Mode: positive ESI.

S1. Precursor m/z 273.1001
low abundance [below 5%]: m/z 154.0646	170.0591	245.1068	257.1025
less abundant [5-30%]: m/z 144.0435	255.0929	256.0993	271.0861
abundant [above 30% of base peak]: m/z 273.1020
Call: C18H13N2O+; most likely C18H12N2O as [M+H]+. No structure assigned. Estimated probability 0.88. It comes off at 6.6 min.
Fragment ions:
m/z 144.0435 C9H6NO+
m/z 154.0646 C11H8N+
m/z 170.0591 C11H8NO+
m/z 245.1068 C17H13N2+
m/z 256.0993 C18H12N2+•
m/z 273.1020 precursor
Chance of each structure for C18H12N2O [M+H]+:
5,7-dihydroindolo[2,3-b]carbazol-6-ol, Oc1c2[nH]c3ccccc3c2cc2c1[nH]c1ccccc12 (0.34)
3-(quinolin-4-ylmethylidene)-1H-indol-2-one, O=C1Nc2ccccc2C1=Cc1ccnc2ccccc12 (0.08)
not listed (0.58)

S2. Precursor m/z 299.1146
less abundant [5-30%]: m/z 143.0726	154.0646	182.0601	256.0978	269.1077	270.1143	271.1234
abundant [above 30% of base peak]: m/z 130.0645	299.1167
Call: Ion formula probably C20H15N2O+. Estimated probability 0.75. It comes off at 6.6 min.
Fragment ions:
m/z 130.0645 C9H8N+
m/z 143.0726 C10H9N+•
m/z 154.0646 C11H8N+
m/z 182.0601 C12H8NO+
m/z 269.1077 C19H13N2+
m/z 270.1143 C19H14N2+•
m/z 271.1234 C19H15N2+
m/z 299.1167 precursor

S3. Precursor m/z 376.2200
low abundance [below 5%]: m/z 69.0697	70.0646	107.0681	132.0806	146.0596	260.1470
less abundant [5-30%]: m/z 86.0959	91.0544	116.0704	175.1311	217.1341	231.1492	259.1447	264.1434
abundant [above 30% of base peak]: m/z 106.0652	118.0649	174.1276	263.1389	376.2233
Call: Ion formula probably C20H30N3O4+. Class: Carboxylic acids and derivatives. Estimated probability 0.88. It comes off at 6.6 min.
Fragment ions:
m/z 86.0959 C5H12N+
m/z 91.0544 C7H7+
m/z 106.0652 C7H8N+
m/z 116.0704 C5H10NO2+
m/z 118.0649 C8H8N+
m/z 132.0806 C9H10N+
m/z 174.1276 C12H16N+
m/z 217.1341 C13H17N2O+
m/z 231.1492 C14H19N2O+
m/z 259.1447 C15H19N2O2+
m/z 263.1389 C14H19N2O3+
m/z 376.2233 precursor

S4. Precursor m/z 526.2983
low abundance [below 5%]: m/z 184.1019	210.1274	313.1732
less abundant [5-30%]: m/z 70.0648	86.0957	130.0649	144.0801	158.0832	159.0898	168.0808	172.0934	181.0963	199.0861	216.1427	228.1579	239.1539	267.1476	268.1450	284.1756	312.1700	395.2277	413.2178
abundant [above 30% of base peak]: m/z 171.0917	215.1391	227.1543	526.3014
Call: Ion formula probably C28H40N5O5+. Estimated probability 0.66. It comes off at 6.7 min.
Fragment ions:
m/z 70.0648 C4H8N+
m/z 86.0957 C5H12N+
m/z 130.0649 C9H8N+
m/z 144.0801 C10H10N+
m/z 158.0832 C10H10N2+•
m/z 168.0808 C12H10N+
m/z 171.0917 C11H11N2+
m/z 181.0963 C9H13N2O2+
m/z 199.0861 C12H11N2O+
m/z 210.1274 C15H16N+
m/z 215.1391 C10H19N2O3+
m/z 227.1543 C15H19N2+
m/z 239.1539 C16H19N2+
m/z 268.1450 C16H18N3O+
m/z 284.1756 C17H22N3O+
m/z 312.1700 C18H22N3O2+
m/z 395.2277 C19H31N4O5+
m/z 413.2178 C22H29N4O4+
m/z 526.3014 precursor
Chance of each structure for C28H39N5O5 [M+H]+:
CC(C)CC1NC(C(=O)NCC(=O)N2CCCC2C(=O)NC(C(=O)O)C(C)C)Cc2c[nH]c3cccc1c23 (in silico) (0.11)
not listed (0.89)

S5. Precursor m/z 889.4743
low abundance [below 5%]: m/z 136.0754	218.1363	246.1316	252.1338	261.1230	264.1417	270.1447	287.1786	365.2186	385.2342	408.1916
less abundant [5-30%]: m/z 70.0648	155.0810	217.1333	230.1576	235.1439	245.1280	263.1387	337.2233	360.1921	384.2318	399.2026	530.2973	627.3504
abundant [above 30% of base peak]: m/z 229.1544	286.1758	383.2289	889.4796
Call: Tentatively CCC(C)C(NC(=O)C1CCCN1C(=O)CNC(=O)C1CCCN1C(=O)C(Cc1ccccc1)NC(=O)C1CCCN1C(=O)C(Cc1ccc(O)cc1)NC(=O)C(N)C(C)C)C(=O)O or a related isomer (C46H64N8O10, [M+H]+). Class: Carboxylic acids and derivatives. Estimated probability 0.51. It comes off at 6.7 min.
Fragment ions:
m/z 70.0648 C4H8N+
m/z 136.0754 C8H10NO+
m/z 155.0810 C7H11N2O2+
m/z 217.1333 C13H17N2O+
m/z 229.1544 C11H21N2O3+
m/z 235.1439 C13H19N2O2+
m/z 245.1280 C14H17N2O2+
m/z 263.1387 C14H19N2O3+
m/z 889.4796 precursor
Chance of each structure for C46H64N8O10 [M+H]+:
CCC(C)C(NC(=O)C1CCCN1C(=O)CNC(=O)C1CCCN1C(=O)C(Cc1ccccc1)NC(=O)C1CCCN1C(=O)C(Cc1ccc(O)cc1)NC(=O)C(N)C(C)C)C(=O)O (0.38)
not listed (0.62)

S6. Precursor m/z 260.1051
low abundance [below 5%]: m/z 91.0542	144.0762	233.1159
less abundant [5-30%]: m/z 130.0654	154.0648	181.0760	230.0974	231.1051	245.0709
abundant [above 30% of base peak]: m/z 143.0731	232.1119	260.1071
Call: Ion formula probably C18H14NO+. Estimated probability 0.89. It comes off at 6.6 min.
Fragment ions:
m/z 91.0542 C7H7+
m/z 130.0654 C9H8N+
m/z 143.0731 C10H9N+•
m/z 154.0648 C11H8N+
m/z 231.1051 C17H13N+•
m/z 232.1119 C17H14N+
m/z 260.1071 precursor

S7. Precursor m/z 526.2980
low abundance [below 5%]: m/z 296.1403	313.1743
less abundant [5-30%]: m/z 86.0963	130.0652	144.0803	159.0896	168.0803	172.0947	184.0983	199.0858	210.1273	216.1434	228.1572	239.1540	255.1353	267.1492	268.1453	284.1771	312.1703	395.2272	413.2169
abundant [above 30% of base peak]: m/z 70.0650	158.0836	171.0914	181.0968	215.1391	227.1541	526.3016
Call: Ion formula probably C28H40N5O5+. Estimated probability 0.66. It comes off at 6.7 min.
Fragment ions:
m/z 70.0650 C4H8N+
m/z 86.0963 C5H12N+
m/z 130.0652 C9H8N+
m/z 144.0803 C10H10N+
m/z 158.0836 C10H10N2+•
m/z 168.0803 C12H10N+
m/z 171.0914 C11H11N2+
m/z 181.0968 C9H13N2O2+
m/z 199.0858 C12H11N2O+
m/z 210.1273 C15H16N+
m/z 215.1391 C10H19N2O3+
m/z 227.1541 C15H19N2+
m/z 239.1540 C16H19N2+
m/z 267.1492 C17H19N2O+
m/z 284.1771 C19H24O2+•
m/z 312.1703 C18H22N3O2+
m/z 395.2272 C19H31N4O5+
m/z 413.2169 C22H29N4O4+
m/z 526.3016 precursor
Chance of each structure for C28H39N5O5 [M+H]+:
CC(C)CC1NC(C(=O)NCC(=O)N2CCCC2C(=O)NC(C(=O)O)C(C)C)Cc2c[nH]c3cccc1c23 (in silico) (0.11)
not listed (0.89)

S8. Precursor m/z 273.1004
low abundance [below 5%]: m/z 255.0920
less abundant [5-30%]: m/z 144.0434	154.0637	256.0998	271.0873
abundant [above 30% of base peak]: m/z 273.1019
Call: Ion formula probably C18H13N2O+. Estimated probability 0.70. It comes off at 6.7 min.
Fragment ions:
m/z 144.0434 C9H6NO+
m/z 255.0920 C18H11N2+
m/z 256.0998 C18H12N2+•
m/z 273.1019 precursor
Chance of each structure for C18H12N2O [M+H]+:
5,7-dihydroindolo[2,3-b]carbazol-6-ol, Oc1c2[nH]c3ccccc3c2cc2c1[nH]c1ccccc12 (0.20)
Oc1c2ccccc2n2ccc3c4ccccc4[nH]c3c12 (in silico) (0.07)
not listed (0.73)

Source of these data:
Mass spectrometer: impact
Medium: LB
Time: 48 h
Extract: ethyl acetate
Run type: medium control
Treatment: untreated control
Study: Burkholderia trimethoprim LB
Repository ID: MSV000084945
